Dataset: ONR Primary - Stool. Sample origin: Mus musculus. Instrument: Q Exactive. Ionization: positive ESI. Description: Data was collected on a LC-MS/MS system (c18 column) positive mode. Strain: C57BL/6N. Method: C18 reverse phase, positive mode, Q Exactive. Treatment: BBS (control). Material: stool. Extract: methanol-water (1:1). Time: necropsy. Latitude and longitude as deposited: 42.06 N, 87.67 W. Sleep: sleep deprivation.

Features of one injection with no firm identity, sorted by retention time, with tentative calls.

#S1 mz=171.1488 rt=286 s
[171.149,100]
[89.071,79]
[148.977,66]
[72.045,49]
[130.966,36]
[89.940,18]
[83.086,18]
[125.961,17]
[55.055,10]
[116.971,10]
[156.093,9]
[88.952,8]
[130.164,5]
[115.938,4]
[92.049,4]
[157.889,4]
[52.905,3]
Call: [M+H]+ of C9H18N2O; best candidate, uncertain: 3-Cyclohexyl-1,1-dimethylurea, CN(C)C(=O)NC1CCCCC1.

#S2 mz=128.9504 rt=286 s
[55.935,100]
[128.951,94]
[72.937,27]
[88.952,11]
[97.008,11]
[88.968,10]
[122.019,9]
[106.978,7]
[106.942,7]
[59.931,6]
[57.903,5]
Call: Likely inorganic or metal-containing ion. Estimated probability 0.80.

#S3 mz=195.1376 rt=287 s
[113.963,100]
[109.101,72] C8H13+
[57.070,66] C4H9+
[149.132,44] C11H17+
[167.143,40] C11H19O+
[131.974,39]
[111.080,38] C7H11O+
[135.044,37]
[125.096,28] C8H13O+
[95.085,28] C7H11+
[72.937,25]
[71.952,20]
[195.138,18] C12H19O2+ (precursor)
[139.075,17] C8H11O2+
[107.086,17] C8H11+
[93.070,15] C7H9+
[81.070,13] C6H9+
[67.055,13] C5H7+
Call: Likely formula C12H18O2 ([M+H]+, ion C12H19O2+). Estimated probability 0.73.

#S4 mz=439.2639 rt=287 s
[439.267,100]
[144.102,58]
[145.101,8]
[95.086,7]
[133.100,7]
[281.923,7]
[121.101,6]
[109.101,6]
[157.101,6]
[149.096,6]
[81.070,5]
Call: Low-mass fragments fit 157.101 C12H13+, 149.096 C10H13O+, 145.101 C11H13+, 144.102 C7H14NO2+, 133.100 C10H13+, 121.101 C9H13+, 109.101 C8H13+, 95.086 C7H11+, 81.070 C6H9+. Formula candidates: C19H39N2O9+ (92% of fragment height).

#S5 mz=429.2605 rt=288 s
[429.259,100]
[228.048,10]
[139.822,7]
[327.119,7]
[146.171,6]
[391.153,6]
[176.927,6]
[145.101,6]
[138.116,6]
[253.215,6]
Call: Best ion formula, uncertain: C24H38NaO5+. This scan alone may not settle the call.

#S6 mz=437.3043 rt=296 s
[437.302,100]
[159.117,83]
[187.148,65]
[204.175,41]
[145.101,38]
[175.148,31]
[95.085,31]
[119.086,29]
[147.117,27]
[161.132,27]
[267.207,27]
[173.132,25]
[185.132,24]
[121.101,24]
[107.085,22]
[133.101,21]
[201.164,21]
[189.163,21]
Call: Low-mass fragments fit 173.132 C13H17+, 161.132 C12H17+, 159.117 C12H15+, 147.117 C11H15+, 145.101 C11H13+, 133.101 C10H13+, 121.101 C9H13+, 119.086 C9H11+, 107.085 C8H11+, 95.085 C7H11+.

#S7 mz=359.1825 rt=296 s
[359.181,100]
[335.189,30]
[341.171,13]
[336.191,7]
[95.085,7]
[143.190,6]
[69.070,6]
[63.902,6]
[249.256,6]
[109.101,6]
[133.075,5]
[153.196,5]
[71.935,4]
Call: Best ion formula, uncertain: C19H28NaO5+.

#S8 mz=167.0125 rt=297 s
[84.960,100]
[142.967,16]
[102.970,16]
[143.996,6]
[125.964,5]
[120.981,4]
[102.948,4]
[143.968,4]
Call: Likely inorganic or metal-containing ion. Estimated probability 0.80.

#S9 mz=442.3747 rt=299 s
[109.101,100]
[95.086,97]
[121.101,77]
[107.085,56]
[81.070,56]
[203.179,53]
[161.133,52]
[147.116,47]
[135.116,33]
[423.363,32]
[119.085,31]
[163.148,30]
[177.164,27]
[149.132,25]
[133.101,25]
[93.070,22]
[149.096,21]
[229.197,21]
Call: Composition C30H49O2+; not identified further. Class: Prenol lipids. What was isolated is the M+1 isotope of that ion. Estimated probability 0.93.

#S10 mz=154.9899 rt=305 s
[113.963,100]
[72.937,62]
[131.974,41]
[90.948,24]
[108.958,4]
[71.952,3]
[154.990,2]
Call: Likely inorganic or metal-containing ion. Estimated probability 0.80.

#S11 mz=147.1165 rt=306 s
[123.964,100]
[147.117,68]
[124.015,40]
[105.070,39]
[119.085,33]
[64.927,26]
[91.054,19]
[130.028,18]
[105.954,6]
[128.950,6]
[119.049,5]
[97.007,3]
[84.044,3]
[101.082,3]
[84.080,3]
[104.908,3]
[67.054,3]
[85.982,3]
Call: Best ion formula, uncertain: C11H15+. Much of the strong signal is not assigned to this ion.

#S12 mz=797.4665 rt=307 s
[141.018,100] C6H5O4+
[423.362,47] C30H47O+
[109.101,36] C8H13+
[95.086,34] C7H11+
[441.373,33] C30H49O2+
[149.133,29] C11H17+
[203.180,27] C15H23+
[177.164,26] C13H21+
[121.101,24] C9H13+
[161.133,23] C12H17+
[215.179,17] C16H23+
[91.039,17] C3H7O3+
[145.049,15] C6H9O4+
[201.164,13] C15H21+
[107.086,12] C8H11+
[163.060,12] C6H11O5+
[191.180,12] C14H23+
[159.029,11] C6H7O5+
Call: [M+H]+ of C42H68O14; a weak lead is Soyasaponin III, CC1(C)CC(O)C2(C)CCC3(C)C(=CCC4C5(C)CCC(OC6OC(C(=O)O)C(O)C(O)C6OC6OC(CO)C(O)C(O)C6O)C(C)(CO)C5CCC43C)C2C1 or something close to it. Estimated probability 0.52.
Ranked candidates for C42H68O14 [M+H]+: Soyasaponin III, CC1(C)CC(O)C2(C)CCC3(C)C(=CCC4C5(C)CCC(OC6OC(C(=O)O)C(O)C(O)C6OC6OC(CO)C(O)C(O)C6O)C(C)(CO)C5CCC43C)C2C1 (0.29); not listed (0.71)

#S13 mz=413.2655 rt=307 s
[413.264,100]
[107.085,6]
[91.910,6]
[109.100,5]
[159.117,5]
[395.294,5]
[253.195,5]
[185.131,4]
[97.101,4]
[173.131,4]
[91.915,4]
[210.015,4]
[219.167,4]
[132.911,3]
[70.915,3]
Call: Likely formula C24H38O4 ([M+Na]+, ion C24H38NaO4+).

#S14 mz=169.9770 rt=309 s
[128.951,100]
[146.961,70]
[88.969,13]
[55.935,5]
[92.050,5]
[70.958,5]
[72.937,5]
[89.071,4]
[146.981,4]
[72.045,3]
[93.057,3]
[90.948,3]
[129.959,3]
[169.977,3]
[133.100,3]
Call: Likely inorganic or metal-containing ion. Estimated probability 0.80.

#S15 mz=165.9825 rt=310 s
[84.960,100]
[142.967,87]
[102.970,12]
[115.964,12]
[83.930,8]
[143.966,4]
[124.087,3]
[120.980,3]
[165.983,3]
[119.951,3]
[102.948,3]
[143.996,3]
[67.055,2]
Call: Likely inorganic or metal-containing ion. Estimated probability 0.80.

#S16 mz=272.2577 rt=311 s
[254.247,100] C16H32NO+
[272.258,45] C16H34NO2+ (precursor)
[100.076,18] C5H10NO+
[86.060,9] C4H8NO+
[192.911,4]
[255.252,3]
[84.960,3]
[248.903,3]
[118.086,3]
Call: Likely formula C16H33NO2 ([M+H]+, ion C16H34NO2+). Estimated probability 0.80.
Ranked candidates for C16H33NO2 [M+H]+: CCCCCCCCCCCCN1CCOC(O)C1 (in silico) (0.11); not listed (0.89)

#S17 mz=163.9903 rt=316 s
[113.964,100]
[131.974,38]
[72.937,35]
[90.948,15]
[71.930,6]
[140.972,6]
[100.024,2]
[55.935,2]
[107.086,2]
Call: Likely inorganic or metal-containing ion. Estimated probability 0.80.

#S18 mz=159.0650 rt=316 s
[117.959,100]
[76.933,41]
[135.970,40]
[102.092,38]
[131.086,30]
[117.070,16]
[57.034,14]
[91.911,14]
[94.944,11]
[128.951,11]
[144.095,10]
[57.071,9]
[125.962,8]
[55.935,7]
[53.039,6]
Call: Likely inorganic or metal-containing ion. This scan alone may not settle the call. Estimated probability 0.78.

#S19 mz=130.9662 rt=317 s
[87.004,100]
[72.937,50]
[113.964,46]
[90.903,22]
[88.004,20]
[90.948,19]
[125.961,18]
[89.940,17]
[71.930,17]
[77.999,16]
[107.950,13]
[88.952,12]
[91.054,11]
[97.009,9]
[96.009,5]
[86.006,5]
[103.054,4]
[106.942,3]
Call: Likely inorganic or metal-containing ion. Estimated probability 0.80.

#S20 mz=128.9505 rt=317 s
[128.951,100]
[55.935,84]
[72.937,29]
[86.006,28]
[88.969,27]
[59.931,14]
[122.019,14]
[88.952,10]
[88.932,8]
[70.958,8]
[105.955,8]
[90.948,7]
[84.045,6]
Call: Likely inorganic or metal-containing ion. Estimated probability 0.80.

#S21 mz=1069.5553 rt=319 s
[85.028,100] C4H5O2+
[423.362,98] C30H47O+
[145.049,91] C6H9O4+
[127.039,62] C6H7O3+
[405.350,35] C30H45+
[109.101,34] C8H13+
[141.018,34] C6H5O4+
[217.196,32]
[201.164,29] C15H21+
[203.179,29] C15H23+
[71.049,27] C4H7O+
[95.085,24] C7H11+
[177.164,24] C13H21+
[189.163,20] C14H21+
[101.023,18] C4H5O3+
[175.148,11] C13H19+
[129.054,11] C6H9O3+
[147.117,10] C11H15+
Call: Likely Soyasaponin bg, CC1=C(O)C(=O)CC(OC2CC(C)(C)CC3C4=CCC5C6(C)CCC(OC7OC(C(=O)O)C(O)C(O)C7OC7OC(CO)C(O)C(O)C7OC7OC(C)C(O)C(O)C7O)C(C)(CO)C6CCC5(C)C4(C)CCC23C)O1 or a close isomer (C54H84O21, [M+H]+). Estimated probability 0.89.
Ranked candidates: Soyasaponin bg, CC1=C(O)C(=O)CC(OC2CC(C)(C)CC3C4=CCC5C6(C)CCC(OC7OC(C(=O)O)C(O)C(O)C7OC7OC(CO)C(O)C(O)C7OC7OC(C)C(O)C(O)C7O)C(C)(CO)C6CCC5(C)C4(C)CCC23C)O1 as [M+H]+ (0.21); Primulic acid, CC1OC(OC2C(OC3CCC4(C)C(CCC5(C)C4CC=C4C6CC(C)(C)CCC6(CO)C(O)CC45C)C3(C)C)OC(C(=O)O)C(OC3OC(COC4OC(CO)C(O)C(O)C4O)C(O)C(O)C3O)C2O)C(O)C(O)C1O as [M+H-2H2O]+ (0.03); not listed (0.76)

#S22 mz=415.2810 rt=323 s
[415.280,100] C24H40NaO4+ (precursor)
[119.085,64] C9H11+
[54.037,4]
[72.060,4]
Call: Best ion formula, uncertain: C24H40NaO4+. Estimated probability 0.64.

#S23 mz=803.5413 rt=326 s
[413.265,100] C24H38NaO4+
[414.266,10]
[783.475,10]
[450.270,8]
[240.294,8]
[87.888,7]
[97.956,7]
[87.117,7] C6H15+
Call: Best ion formula, uncertain: C48H76NaO8+. Class: Steroids and steroid derivatives. Estimated probability 0.82.

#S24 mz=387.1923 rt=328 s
[331.130,100] C17H19N2O5+
[175.015,66]
[115.086,22] C5H11N2O+
[83.049,17] C5H7O+
[275.067,14] C13H11N2O5+
[71.050,10] C4H7O+
[231.079,9]
[387.196,9] C21H27N2O5+ (precursor)
[57.070,8] C4H9+
[332.134,8]
[101.060,8] C5H9O2+
[70.066,8] C4H8N+
[227.047,3]
Call: Best ion formula, uncertain: C21H27N2O5+. Estimated probability 0.75.

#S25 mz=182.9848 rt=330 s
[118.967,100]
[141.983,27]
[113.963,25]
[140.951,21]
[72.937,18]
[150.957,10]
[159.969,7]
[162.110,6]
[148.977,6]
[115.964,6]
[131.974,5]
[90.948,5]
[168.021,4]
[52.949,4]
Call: Likely inorganic or metal-containing ion. Estimated probability 0.80.
